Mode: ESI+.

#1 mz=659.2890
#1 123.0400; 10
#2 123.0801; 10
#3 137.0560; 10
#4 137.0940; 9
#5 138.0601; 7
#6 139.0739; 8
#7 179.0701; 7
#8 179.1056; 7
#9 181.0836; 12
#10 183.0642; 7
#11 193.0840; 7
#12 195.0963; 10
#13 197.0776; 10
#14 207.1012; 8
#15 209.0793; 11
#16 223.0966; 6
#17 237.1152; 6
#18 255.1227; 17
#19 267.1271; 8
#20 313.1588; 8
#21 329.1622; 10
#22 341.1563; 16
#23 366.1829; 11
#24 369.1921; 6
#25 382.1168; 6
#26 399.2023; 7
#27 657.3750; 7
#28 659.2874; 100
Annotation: Low-mass fragments fit 123.0801 C8H11O+. No confident formula. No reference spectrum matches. It comes off at 6.1 min.

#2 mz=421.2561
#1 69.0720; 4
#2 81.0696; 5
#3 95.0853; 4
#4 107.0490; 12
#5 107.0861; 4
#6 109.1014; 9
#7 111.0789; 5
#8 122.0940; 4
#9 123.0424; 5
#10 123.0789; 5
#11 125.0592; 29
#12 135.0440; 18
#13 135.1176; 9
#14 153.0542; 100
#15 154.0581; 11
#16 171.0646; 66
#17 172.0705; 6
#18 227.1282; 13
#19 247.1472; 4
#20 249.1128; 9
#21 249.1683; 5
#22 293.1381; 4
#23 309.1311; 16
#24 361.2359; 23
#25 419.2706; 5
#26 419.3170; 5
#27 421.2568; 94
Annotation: Best ion formula, uncertain: C22H38NaO6+. It comes off at 6.1 min.
Assigned peaks: m/z 421.2568 precursor | m/z 361.2359 C22H33O4+ (loss of H5NaO2) | m/z 309.1311 C14H22NaO6+ | m/z 249.1683 C12H25O5+ | m/z 171.0646 C8H11O4+ | m/z 153.0542 C8H9O3+ | m/z 135.0440 C8H7O2+ | m/z 125.0592 C7H9O2+ | m/z 109.1014 C8H13+ | m/z 107.0861 C8H11+ | m/z 107.0490 C7H7O+ | m/z 95.0853 C7H11+ | m/z 81.0696 C6H9+

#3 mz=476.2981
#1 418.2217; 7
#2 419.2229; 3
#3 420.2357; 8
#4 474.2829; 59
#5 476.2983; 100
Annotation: Best ion formula, uncertain: C25H43NNaO6+. A better scan would help confirm this. It comes off at 5.9 min.

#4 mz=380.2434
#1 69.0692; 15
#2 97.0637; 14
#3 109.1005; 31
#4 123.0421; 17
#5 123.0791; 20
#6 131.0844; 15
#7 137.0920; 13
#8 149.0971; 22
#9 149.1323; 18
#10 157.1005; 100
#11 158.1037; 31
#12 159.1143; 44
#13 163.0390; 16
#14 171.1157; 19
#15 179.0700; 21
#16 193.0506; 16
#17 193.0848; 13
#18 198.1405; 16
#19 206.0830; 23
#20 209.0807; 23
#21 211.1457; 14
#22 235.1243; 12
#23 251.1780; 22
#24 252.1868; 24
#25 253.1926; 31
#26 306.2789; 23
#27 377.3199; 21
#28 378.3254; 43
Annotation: Best ion formula, uncertain: C21H34NO5+. It comes off at 5.9 min.

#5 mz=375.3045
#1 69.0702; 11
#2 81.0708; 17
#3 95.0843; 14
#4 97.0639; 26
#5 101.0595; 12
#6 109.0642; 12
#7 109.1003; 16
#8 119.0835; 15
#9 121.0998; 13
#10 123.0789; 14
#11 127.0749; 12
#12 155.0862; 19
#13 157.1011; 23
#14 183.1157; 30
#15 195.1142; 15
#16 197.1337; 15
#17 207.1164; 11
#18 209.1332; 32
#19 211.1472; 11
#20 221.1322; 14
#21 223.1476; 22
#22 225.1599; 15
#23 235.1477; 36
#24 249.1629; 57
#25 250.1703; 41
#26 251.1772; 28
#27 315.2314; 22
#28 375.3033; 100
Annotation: Best ion formula, uncertain: C28H39+. It comes off at 6.1 min.
Assigned peaks: m/z 375.3033 precursor | m/z 250.1703 C19H22+• | m/z 249.1629 C19H21+ | m/z 235.1477 C18H19+ | m/z 223.1476 C17H19+ | m/z 221.1322 C17H17+ | m/z 211.1472 C16H19+ | m/z 207.1164 C16H15+ | m/z 183.1157 C14H15+ | m/z 157.1011 C12H13+ | m/z 121.0998 C9H13+ | m/z 109.1003 C8H13+ | m/z 95.0843 C7H11+ | m/z 69.0702 C5H9+

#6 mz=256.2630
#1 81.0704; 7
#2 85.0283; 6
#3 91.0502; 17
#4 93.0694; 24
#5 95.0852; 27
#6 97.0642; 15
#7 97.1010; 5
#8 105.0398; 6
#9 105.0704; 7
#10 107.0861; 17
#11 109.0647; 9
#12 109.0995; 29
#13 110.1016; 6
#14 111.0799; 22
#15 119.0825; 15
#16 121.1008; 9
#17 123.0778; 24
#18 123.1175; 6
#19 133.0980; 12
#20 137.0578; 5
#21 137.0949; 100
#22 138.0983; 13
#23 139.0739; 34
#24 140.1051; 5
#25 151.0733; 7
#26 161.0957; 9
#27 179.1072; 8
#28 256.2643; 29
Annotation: Composition C16H34NO+; not identified further. A better scan would help confirm this. It comes off at 5.9 min.

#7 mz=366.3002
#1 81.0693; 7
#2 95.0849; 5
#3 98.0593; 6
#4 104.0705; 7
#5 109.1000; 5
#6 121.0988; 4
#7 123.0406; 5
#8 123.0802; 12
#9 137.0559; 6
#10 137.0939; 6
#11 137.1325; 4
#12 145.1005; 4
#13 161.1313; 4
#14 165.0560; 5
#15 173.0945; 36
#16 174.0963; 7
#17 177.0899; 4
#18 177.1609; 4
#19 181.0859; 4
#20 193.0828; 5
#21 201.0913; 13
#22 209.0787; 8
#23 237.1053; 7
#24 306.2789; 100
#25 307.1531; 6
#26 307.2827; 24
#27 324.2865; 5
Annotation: Composition C22H40NO3+; not identified further. A better scan would help confirm this. It comes off at 5.9 min.
Assigned peaks: m/z 306.2789 C20H36NO+ (loss of C2H4O2) | m/z 181.0859 C10H13O3+ | m/z 177.0899 C11H13O2+ | m/z 173.0945 C12H13O+ | m/z 161.1313 C12H17+ | m/z 145.1005 C11H13+ | m/z 137.1325 C10H17+ | m/z 123.0802 C8H11O+ | m/z 109.1000 C8H13+ | m/z 95.0849 C7H11+ | m/z 81.0693 C6H9+

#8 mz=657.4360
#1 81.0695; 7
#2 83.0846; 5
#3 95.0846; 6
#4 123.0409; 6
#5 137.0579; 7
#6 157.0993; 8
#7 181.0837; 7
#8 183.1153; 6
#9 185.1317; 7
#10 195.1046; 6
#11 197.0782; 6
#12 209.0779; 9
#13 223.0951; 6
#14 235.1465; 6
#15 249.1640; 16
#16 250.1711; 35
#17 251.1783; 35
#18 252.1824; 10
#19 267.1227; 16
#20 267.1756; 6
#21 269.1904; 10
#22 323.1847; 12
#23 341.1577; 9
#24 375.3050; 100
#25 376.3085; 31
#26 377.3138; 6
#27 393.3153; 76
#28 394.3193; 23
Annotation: Best ion formula, uncertain: C39H61O8+. It comes off at 6.1 min.
Assigned peaks: m/z 393.3153 C28H41O+ | m/z 375.3050 C28H39+ | m/z 341.1577 C17H25O7+ | m/z 323.1847 C18H27O5+ | m/z 267.1227 C14H19O5+ | m/z 251.1783 C19H23+ | m/z 250.1711 C19H22+• | m/z 249.1640 C19H21+ | m/z 235.1465 C18H19+ | m/z 223.0951 C12H15O4+ | m/z 185.1317 C14H17+ | m/z 183.1153 C14H15+ | m/z 95.0846 C7H11+ | m/z 83.0846 C6H11+ | m/z 81.0695 C6H9+

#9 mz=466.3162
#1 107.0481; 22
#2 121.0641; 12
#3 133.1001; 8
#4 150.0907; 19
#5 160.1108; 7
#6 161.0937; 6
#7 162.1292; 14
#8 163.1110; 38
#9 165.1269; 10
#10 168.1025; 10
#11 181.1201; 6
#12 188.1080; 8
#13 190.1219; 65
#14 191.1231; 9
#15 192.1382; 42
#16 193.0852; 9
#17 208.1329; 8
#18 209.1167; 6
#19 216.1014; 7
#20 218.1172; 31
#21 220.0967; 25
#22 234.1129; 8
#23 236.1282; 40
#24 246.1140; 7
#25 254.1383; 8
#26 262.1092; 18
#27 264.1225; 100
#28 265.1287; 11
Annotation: Best ion formula, uncertain: C26H44NO6+. A better scan would help confirm this. It comes off at 6.0 min.
Assigned peaks: m/z 264.1225 C14H18NO4+ | m/z 254.1383 C13H20NO4+ | m/z 236.1282 C13H18NO3+ | m/z 220.0967 C12H14NO3+ | m/z 218.1172 C13H16NO2+ | m/z 216.1014 C13H14NO2+ | m/z 209.1167 C12H17O3+ | m/z 208.1329 C12H18NO2+ | m/z 193.0852 C11H13O3+ | m/z 192.1382 C12H18NO+ | m/z 190.1219 C12H16NO+ | m/z 165.1269 C11H17O+ | m/z 163.1110 C11H15O+ | m/z 160.1108 C11H14N+ | m/z 150.0907 C9H12NO+ | m/z 133.1001 C10H13+ | m/z 121.0641 C8H9O+ | m/z 107.0481 C7H7O+

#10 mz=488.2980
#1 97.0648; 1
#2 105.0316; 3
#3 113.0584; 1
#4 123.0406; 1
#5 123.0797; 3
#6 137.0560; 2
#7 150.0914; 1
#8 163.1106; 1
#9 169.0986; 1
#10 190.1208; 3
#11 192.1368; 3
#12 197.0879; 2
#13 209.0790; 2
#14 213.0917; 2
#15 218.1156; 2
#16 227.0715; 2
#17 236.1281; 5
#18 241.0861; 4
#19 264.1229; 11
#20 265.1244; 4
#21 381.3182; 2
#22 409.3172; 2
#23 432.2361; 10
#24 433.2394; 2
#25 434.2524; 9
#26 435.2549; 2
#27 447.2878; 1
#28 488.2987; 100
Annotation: Best ion formula, uncertain: C26H43NNaO6+. A better scan would help confirm this. It comes off at 6.0 min.
Assigned peaks: m/z 488.2987 precursor | m/z 432.2361 C22H35NNaO6+ (loss of C4H8) | m/z 409.3172 C24H43NO4+• | m/z 264.1229 C14H18NO4+ | m/z 241.0861 C15H13O3+ | m/z 236.1281 C13H18NO3+ | m/z 218.1156 C13H16NO2+ | m/z 209.0790 C11H13O4+ | m/z 192.1368 C12H18NO+ | m/z 163.1106 C11H15O+ | m/z 150.0914 C9H12NO+ | m/z 137.0560 C6H10NaO2+ | m/z 123.0797 C8H11O+ | m/z 123.0406 C5H8NaO2+ | m/z 113.0584 C6H9O2+ | m/z 105.0316 C5H6NaO+ | m/z 97.0648 C6H9O+

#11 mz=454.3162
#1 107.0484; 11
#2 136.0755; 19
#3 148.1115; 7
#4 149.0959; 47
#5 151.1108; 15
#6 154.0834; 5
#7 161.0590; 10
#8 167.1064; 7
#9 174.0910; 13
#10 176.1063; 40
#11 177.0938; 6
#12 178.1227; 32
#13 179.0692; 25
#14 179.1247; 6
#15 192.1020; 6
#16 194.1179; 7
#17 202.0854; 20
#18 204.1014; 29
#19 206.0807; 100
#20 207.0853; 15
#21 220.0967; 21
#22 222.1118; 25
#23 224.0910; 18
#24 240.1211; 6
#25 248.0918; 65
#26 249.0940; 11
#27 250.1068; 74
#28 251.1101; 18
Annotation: Best ion formula, uncertain: C25H44NO6+. Another ion of the same compound would help confirm this. It comes off at 5.9 min.
Assigned peaks: m/z 248.0918 C13H14NO4+ | m/z 240.1211 C12H18NO4+ | m/z 224.0910 C11H14NO4+ | m/z 222.1118 C12H16NO3+ | m/z 220.0967 C12H14NO3+ | m/z 206.0807 C11H12NO3+ | m/z 204.1014 C12H14NO2+ | m/z 202.0854 C12H12NO2+ | m/z 192.1020 C11H14NO2+ | m/z 179.0692 C10H11O3+ | m/z 178.1227 C11H16NO+ | m/z 176.1063 C11H14NO+ | m/z 174.0910 C11H12NO+ | m/z 167.1064 C10H15O2+ | m/z 161.0590 C10H9O2+ | m/z 151.1108 C10H15O+ | m/z 149.0959 C10H13O+ | m/z 148.1115 C10H14N+ | m/z 136.0755 C8H10NO+ | m/z 107.0484 C7H7O+

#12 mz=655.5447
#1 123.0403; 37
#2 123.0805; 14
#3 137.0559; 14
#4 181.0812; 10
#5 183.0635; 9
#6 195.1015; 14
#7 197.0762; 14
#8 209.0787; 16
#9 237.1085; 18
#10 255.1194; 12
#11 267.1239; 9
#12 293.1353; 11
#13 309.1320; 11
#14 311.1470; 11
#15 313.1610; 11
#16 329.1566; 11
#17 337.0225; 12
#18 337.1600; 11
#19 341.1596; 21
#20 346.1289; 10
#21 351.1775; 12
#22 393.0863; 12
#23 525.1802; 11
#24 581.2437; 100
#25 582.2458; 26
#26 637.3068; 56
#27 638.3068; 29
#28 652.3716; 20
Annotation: Low-mass fragments fit 123.0805 C8H11O+. No confident formula. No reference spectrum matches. It comes off at 6.1 min.

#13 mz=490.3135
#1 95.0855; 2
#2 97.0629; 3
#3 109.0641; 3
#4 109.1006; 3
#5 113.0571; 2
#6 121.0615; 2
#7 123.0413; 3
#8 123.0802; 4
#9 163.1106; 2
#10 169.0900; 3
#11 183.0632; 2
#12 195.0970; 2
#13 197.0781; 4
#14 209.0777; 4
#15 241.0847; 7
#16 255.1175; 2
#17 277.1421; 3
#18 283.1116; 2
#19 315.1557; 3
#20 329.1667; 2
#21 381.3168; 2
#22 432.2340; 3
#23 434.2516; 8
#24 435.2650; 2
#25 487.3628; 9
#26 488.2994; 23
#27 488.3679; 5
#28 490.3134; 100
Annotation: Best ion formula, uncertain: C26H45NNaO6+. It comes off at 6.0 min.
Assigned peaks: m/z 490.3134 precursor | m/z 434.2516 C22H37NNaO6+ (loss of C4H8) | m/z 432.2340 C22H35NNaO6+ (loss of C4H10) | m/z 315.1557 C17H24NaO4+ | m/z 277.1421 C16H21O4+ | m/z 241.0847 C15H13O3+ | m/z 209.0777 C9H14NaO4+ | m/z 197.0781 C8H14NaO4+ | m/z 163.1106 C11H15O+ | m/z 123.0802 C8H11O+ | m/z 123.0413 C5H8NaO2+ | m/z 121.0615 C6H10NaO+ | m/z 113.0571 C4H10NaO2+ | m/z 109.1006 C8H13+ | m/z 109.0641 C7H9O+ | m/z 97.0629 C4H10NaO+ | m/z 95.0855 C7H11+

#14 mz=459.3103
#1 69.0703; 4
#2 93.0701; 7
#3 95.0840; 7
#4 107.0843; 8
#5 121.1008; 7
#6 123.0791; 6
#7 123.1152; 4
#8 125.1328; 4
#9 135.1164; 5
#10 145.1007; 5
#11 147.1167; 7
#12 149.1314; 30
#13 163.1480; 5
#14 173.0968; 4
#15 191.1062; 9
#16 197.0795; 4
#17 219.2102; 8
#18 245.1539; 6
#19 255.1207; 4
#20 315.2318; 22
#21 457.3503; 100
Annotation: Best ion formula, uncertain: C28H43O5+. A better scan would help confirm this. Some main peaks are unassigned, so the spectrum may be mixed. It comes off at 6.0 min.

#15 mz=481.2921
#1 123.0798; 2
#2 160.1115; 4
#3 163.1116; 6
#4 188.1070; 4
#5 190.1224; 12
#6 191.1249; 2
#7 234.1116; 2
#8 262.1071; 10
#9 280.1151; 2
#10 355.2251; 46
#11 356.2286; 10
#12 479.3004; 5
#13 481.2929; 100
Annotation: Best ion formula, uncertain: C28H42NaO5+. It comes off at 6.0 min.
Structure candidates for C28H42O5 [M+Na]+, most likely first: Chaxine B, CC(C)C(C)C=CC(C)C1CCC2C(=CC(=O)OC3(C)CCC(O)CC3=O)C(=O)CCC21C: 0.17 | something else: 0.83
Assigned peaks: m/z 481.2929 precursor | m/z 355.2251 C23H31O3+ | m/z 163.1116 C11H15O+ | m/z 123.0798 C8H11O+

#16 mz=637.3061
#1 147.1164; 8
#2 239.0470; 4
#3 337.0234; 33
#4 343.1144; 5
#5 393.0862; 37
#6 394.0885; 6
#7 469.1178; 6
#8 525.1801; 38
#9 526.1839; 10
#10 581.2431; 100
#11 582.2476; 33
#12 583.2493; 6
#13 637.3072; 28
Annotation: Best ion formula, uncertain: C33H51O8P2+. It comes off at 6.1 min.
Structure candidates for C33H50O8P2 [M+H]+, most likely first: CC(C)(C)c1ccc(OP2(=O)OCC3(CO2)COP(=O)(Oc2ccc(C(C)(C)C)cc2C(C)(C)C)OC3)c(C(C)(C)C)c1: 0.47 | something else: 0.53
Assigned peaks: m/z 637.3072 precursor | m/z 581.2431 C29H43O8P2+ (loss of C4H8) | m/z 525.1801 C25H35O8P2+ | m/z 469.1178 C21H27O8P2+ | m/z 393.0862 C15H23O8P2+ | m/z 147.1164 C11H15+

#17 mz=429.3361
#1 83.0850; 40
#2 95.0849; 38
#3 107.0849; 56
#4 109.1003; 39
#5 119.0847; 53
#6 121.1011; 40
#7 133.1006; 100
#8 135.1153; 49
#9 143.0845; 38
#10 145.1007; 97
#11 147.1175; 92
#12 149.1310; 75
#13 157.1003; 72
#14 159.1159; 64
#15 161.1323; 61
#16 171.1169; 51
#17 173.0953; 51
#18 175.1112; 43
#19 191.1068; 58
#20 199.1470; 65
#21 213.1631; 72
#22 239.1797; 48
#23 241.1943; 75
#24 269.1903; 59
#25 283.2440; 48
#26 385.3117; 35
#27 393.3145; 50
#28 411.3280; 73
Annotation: C28H45O3+; most likely C28H44O3 as [M+H]+. No structure assigned. It comes off at 6.1 min.
Assigned peaks: m/z 393.3145 C28H41O+ (loss of 2 H2O) | m/z 269.1903 C19H25O+ | m/z 241.1943 C18H25+ | m/z 239.1797 C18H23+ | m/z 213.1631 C16H21+ | m/z 199.1470 C15H19+ | m/z 191.1068 C12H15O2+ | m/z 175.1112 C12H15O+ | m/z 173.0953 C12H13O+ | m/z 171.1169 C13H15+ | m/z 161.1323 C12H17+ | m/z 159.1159 C12H15+ | m/z 157.1003 C12H13+ | m/z 149.1310 C11H17+ | m/z 145.1007 C11H13+ | m/z 143.0845 C11H11+ | m/z 133.1006 C10H13+ | m/z 121.1011 C9H13+ | m/z 119.0847 C9H11+ | m/z 109.1003 C8H13+ | m/z 107.0849 C8H11+ | m/z 95.0849 C7H11+ | m/z 83.0850 C6H11+

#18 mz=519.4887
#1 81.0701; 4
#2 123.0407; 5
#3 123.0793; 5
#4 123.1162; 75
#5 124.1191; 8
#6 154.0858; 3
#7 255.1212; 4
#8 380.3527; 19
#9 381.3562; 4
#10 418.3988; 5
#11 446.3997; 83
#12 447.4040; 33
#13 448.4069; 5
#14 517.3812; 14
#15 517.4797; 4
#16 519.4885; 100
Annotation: C33H63N2O2+; most likely C33H62N2O2 as [M+H]+. No structure assigned. A better scan would help confirm this. It comes off at 6.1 min.
Structure candidates for C33H62N2O2 [M+H]+, most likely first: CCCCCCCCCCCCCCCCCCCCC1CC(=O)N(C2CC(C)(C)NC(C)(C)C2)C1=O (in silico): 0.13 | something else: 0.87
Assigned peaks: m/z 519.4885 precursor | m/z 446.3997 C29H52NO2+ (loss of C4H11N) | m/z 380.3527 C24H46NO2+ | m/z 154.0858 C8H12NO2+ | m/z 123.1162 C9H15+ | m/z 123.0793 C8H11O+ | m/z 81.0701 C6H9+

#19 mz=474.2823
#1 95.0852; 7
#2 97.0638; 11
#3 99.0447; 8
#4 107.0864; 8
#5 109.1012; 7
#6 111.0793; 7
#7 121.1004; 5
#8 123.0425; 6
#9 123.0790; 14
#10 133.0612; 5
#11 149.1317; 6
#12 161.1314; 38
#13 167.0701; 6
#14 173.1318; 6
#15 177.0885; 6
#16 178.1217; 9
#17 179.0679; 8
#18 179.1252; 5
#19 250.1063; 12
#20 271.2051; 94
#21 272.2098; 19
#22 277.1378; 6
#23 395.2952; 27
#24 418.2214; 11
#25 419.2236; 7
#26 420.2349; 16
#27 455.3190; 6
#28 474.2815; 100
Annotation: Low-mass fragments fit 173.1318 C13H17+, 167.0701 C9H11O3+, 161.1314 C12H17+, 149.1317 C11H17+, 121.1004 C9H13+, 109.1012 C8H13+, 95.0852 C7H11+. No confident formula. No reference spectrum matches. It comes off at 5.9 min.

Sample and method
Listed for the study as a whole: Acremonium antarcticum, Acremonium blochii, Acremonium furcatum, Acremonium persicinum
Acquired on: impact HD
Preparation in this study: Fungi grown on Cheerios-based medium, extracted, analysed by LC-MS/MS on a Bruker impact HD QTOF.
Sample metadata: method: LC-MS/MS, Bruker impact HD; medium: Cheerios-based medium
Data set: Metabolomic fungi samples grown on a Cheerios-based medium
